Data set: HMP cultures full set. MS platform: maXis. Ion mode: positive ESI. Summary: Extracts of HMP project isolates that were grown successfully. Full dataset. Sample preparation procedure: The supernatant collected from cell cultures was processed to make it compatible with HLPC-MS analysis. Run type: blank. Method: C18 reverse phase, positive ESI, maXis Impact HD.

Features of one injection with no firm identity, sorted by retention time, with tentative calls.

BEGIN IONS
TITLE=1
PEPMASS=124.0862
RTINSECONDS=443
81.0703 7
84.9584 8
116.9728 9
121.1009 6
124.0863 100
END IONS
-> Ion formula C6H10N3+; adduct and structure open. This scan alone may not settle the call.

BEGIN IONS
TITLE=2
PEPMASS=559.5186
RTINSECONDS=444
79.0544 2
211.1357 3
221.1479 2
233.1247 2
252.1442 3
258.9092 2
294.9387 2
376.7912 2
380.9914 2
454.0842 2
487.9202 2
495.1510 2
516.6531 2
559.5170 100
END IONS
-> Ion formula C34H68N2NaO2+; adduct and structure open. Another ion of the same compound would help confirm this.

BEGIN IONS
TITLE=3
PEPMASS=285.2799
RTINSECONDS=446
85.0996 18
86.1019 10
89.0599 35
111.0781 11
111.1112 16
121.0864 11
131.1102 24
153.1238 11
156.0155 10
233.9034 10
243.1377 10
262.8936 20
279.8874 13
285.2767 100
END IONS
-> Best ion formula, uncertain: C18H37O2+. Some main peaks are unassigned, so the spectrum may be mixed.

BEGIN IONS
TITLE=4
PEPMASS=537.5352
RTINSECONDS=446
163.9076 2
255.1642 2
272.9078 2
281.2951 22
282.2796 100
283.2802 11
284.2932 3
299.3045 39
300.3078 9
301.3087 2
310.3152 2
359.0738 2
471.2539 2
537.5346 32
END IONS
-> [M+H]+ of C34H68N2O2; a weak lead is N-[2-(hexadecanoylamino)ethyl]hexadecanamide, CCCCCCCCCCCCCCCC(=O)NCCNC(=O)CCCCCCCCCCCCCCC or something close to it. Likely class: Fatty Acyls.
Candidates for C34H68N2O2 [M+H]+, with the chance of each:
  N-[2-(hexadecanoylamino)ethyl]hexadecanamide, CCCCCCCCCCCCCCCC(=O)NCCNC(=O)CCCCCCCCCCCCCCC 0.67
  not listed 0.33
Peak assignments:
  537.5346 C34H69N2O2+ (precursor)
  299.3045 C18H39N2O+
  282.2796 C18H36NO+
  281.2951 C18H37N2+

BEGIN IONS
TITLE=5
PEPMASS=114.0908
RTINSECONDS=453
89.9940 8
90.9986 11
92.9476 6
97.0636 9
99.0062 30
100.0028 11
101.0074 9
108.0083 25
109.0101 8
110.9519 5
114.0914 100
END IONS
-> Best ion formula, uncertain: C6H12NO+. This scan alone may not settle the call.

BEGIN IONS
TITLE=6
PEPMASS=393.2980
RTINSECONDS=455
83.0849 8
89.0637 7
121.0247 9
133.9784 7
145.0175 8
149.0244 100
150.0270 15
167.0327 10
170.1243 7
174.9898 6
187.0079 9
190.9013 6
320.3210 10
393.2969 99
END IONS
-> Best ion formula, uncertain: C22H42NaO4+. This scan alone may not settle the call.

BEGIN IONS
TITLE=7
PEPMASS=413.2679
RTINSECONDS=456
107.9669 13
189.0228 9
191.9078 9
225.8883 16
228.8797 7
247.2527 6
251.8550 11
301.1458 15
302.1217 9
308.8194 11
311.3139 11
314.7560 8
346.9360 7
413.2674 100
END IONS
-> Best ion formula, uncertain: C24H38NaO4+. This scan alone may not settle the call.

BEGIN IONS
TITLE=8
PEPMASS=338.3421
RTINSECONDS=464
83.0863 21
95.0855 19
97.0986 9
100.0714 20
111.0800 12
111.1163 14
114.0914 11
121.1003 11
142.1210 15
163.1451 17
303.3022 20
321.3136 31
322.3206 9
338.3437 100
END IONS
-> Likely the lipid FA 22:1 amide (C22H43NO, [M+H]+).
Peak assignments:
  338.3437 C22H44NO+ (precursor)
  321.3136 C22H41O+ (NH3 lost)
  303.3022 C22H39+ (H2O + NH3 lost)
  142.1210 C8H16NO+
  121.1003 C9H13+
  114.0914 C6H12NO+
  111.1163 C8H15+
  111.0800 C7H11O+
  95.0855 C7H11+
  83.0863 C6H11+

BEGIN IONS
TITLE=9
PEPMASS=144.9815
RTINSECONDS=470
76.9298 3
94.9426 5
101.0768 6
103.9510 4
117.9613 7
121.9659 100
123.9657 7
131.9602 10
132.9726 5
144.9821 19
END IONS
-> Reads as inorganic or metal-containing ion.

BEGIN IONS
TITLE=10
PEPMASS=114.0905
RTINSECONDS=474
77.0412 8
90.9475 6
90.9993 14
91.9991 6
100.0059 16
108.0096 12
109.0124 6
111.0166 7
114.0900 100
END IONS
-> Ion formula C6H12NO+; adduct and structure open. This scan alone may not settle the call.

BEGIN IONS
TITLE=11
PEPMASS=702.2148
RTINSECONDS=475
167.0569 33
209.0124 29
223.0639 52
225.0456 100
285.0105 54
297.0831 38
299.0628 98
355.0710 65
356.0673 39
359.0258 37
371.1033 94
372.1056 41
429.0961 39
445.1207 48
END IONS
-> Reads as siloxane background ion.

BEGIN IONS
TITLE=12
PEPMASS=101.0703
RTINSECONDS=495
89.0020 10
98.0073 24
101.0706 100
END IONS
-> Best ion formula, uncertain: C4H9N2O+. This scan alone may not settle the call.

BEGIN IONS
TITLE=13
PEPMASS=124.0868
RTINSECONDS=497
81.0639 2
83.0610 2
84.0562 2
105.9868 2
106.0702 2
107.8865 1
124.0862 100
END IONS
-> Best ion formula, uncertain: C6H10N3+.

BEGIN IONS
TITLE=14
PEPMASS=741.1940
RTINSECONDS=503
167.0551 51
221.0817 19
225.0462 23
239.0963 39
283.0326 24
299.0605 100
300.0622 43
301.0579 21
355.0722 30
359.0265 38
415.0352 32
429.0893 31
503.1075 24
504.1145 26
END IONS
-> Reads as siloxane background ion. This scan alone may not settle the call.

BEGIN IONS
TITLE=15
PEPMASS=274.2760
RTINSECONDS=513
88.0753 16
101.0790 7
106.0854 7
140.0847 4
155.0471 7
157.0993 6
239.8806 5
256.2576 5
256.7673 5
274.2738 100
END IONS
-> Best ion formula, uncertain: C16H36NO2+. This scan alone may not settle the call.

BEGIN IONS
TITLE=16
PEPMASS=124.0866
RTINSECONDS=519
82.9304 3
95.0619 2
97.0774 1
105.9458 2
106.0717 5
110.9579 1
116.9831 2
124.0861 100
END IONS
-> Best ion formula, uncertain: C6H10N3+. This scan alone may not settle the call.

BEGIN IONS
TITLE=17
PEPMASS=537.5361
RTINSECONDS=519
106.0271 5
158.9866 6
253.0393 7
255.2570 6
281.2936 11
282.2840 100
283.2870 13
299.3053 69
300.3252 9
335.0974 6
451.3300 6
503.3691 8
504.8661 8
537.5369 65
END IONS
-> Best ion formula, uncertain: C34H69N2O2+.

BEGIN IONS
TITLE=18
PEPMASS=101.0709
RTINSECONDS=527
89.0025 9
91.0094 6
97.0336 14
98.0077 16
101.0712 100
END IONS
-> Best ion formula, uncertain: C4H9N2O+. This scan alone may not settle the call.

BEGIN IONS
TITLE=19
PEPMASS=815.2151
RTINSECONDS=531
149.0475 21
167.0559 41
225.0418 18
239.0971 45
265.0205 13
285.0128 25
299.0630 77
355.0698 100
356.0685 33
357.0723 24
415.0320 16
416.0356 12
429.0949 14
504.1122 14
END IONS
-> Reads as siloxane background ion.

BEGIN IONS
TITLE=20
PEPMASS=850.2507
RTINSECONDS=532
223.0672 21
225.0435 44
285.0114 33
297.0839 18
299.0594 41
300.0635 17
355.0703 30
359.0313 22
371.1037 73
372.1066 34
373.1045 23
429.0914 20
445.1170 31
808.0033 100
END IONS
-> Reads as siloxane background ion.

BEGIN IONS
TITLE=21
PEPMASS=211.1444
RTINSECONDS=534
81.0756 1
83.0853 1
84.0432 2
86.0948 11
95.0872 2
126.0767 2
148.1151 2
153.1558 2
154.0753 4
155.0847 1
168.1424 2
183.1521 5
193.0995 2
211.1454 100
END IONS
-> Small ions: 83.0853 C6H11+.

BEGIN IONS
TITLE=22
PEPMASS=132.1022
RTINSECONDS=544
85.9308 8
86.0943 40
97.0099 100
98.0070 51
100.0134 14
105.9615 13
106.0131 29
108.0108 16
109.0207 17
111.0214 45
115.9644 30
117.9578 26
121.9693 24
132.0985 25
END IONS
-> Ion formula C6H14NO2+; adduct and structure open. This scan alone may not settle the call. Some main peaks are unassigned, so the spectrum may be mixed.

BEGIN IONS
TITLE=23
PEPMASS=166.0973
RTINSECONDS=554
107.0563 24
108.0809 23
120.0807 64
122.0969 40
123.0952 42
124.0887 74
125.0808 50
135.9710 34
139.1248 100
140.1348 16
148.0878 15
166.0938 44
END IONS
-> Ion formula C8H12N3O+; adduct and structure open. This scan alone may not settle the call.

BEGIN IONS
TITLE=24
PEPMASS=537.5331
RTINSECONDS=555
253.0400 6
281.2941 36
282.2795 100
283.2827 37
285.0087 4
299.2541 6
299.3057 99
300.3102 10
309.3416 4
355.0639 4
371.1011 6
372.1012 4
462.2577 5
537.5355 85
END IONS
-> Ion C34H69N2O2+, likely [M+H]+ of C34H68N2O2; structure open. This scan alone may not settle the call.
Candidates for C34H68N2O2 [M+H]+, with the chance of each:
  N-[2-(hexadecanoylamino)ethyl]hexadecanamide, CCCCCCCCCCCCCCCC(=O)NCCNC(=O)CCCCCCCCCCCCCCC 0.15
  2-hexyl-N-[2-(2-hexyldecanoylamino)ethyl]decanamide, CCCCCCCCC(CCCCCC)C(=O)NCCNC(=O)C(CCCCCC)CCCCCCCC 0.03
  not listed 0.82
Peak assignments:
  537.5355 C34H69N2O2+ (precursor)
  299.3057 C18H39N2O+
  282.2795 C18H36NO+
  281.2941 C18H37N2+

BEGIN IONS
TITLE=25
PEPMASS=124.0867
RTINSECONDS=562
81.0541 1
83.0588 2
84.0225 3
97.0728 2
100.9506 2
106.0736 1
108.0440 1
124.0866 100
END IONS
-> Best ion formula, uncertain: C6H10N3+.

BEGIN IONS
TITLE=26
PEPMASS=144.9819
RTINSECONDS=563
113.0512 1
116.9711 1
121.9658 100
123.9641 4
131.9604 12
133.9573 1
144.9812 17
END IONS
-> Reads as inorganic or metal-containing ion.

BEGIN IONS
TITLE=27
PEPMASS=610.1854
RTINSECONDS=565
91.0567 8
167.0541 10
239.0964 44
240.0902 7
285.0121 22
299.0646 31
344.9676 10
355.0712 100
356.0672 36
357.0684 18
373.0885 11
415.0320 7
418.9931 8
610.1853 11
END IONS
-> Reads as siloxane background ion.

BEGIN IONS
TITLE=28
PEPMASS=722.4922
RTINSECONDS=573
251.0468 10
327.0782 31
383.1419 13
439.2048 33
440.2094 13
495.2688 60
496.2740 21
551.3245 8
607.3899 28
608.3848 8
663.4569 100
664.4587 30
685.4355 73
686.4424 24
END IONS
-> Best ion formula, uncertain: C44H69NO5P+.
Peak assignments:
  686.4424 C44H63O4P+•
  663.4569 C42H64O4P+ (C2H5NO lost)
  608.3848 C37H55NO4P+
  607.3899 C38H56O4P+
  551.3245 C34H48O4P+
  439.2048 C26H32O4P+

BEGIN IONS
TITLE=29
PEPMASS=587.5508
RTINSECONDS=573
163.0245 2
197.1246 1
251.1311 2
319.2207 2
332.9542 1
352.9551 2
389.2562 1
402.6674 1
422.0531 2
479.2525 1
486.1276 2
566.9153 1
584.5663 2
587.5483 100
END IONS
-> Ion formula C36H72N2NaO2+; adduct and structure open. Another ion of the same compound would help confirm this.
